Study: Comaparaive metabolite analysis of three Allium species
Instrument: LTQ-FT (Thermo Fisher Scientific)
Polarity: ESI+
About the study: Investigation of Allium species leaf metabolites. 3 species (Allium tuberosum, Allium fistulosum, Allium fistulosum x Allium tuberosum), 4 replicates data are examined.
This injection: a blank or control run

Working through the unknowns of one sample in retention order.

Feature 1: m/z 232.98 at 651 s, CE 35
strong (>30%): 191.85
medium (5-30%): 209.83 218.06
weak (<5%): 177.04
Likely inorganic or metal-containing ion.

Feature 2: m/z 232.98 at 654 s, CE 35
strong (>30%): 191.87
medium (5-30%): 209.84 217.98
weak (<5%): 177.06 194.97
Likely inorganic or metal-containing ion.

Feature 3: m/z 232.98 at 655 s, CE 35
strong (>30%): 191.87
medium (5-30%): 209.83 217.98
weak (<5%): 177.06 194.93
Likely inorganic or metal-containing ion. This scan alone may not settle the call.

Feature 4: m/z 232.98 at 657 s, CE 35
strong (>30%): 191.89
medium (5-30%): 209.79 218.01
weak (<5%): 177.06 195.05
Likely inorganic or metal-containing ion.

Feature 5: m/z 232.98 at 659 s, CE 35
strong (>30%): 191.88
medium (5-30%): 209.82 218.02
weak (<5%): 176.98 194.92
Likely inorganic or metal-containing ion.

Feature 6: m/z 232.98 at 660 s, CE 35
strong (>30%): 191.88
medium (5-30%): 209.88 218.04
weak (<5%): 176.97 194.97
Likely inorganic or metal-containing ion.

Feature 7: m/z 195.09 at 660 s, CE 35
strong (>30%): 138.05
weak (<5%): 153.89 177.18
Best ion formula, uncertain: C8H11N4O2+. This scan alone may not settle the call.

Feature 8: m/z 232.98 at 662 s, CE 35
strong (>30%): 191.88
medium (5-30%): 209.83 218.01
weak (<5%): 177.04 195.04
Likely inorganic or metal-containing ion.

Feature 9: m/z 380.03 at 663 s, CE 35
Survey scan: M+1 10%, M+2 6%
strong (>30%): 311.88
Likely inorganic or metal-containing ion. This scan alone may not settle the call.

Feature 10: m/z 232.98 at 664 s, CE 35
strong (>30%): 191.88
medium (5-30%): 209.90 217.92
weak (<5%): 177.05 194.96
Likely inorganic or metal-containing ion. This scan alone may not settle the call.

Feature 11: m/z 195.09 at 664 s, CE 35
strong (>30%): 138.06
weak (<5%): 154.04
Best ion formula, uncertain: C8H11N4O2+. This scan alone may not settle the call.

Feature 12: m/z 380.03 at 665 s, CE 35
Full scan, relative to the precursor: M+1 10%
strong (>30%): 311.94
Likely inorganic or metal-containing ion. This scan alone may not settle the call.

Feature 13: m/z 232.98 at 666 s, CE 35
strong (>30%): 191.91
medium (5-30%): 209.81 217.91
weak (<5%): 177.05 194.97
Likely inorganic or metal-containing ion.

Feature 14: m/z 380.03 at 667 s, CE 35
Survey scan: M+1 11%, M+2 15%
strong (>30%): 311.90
Likely inorganic or metal-containing ion. This scan alone may not settle the call.

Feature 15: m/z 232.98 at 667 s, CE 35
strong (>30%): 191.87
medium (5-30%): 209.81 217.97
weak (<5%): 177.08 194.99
Likely inorganic or metal-containing ion. This scan alone may not settle the call.

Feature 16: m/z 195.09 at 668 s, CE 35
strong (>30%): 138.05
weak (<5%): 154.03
Best ion formula, uncertain: C8H11N4O2+. This scan alone may not settle the call.

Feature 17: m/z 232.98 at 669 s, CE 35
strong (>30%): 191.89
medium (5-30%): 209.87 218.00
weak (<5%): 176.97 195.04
Likely inorganic or metal-containing ion.

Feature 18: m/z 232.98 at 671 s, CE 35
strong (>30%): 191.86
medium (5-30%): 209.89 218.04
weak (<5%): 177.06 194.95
Likely inorganic or metal-containing ion.

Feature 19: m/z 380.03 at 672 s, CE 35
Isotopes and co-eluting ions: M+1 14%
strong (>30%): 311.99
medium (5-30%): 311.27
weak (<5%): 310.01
Likely inorganic or metal-containing ion. This scan alone may not settle the call.
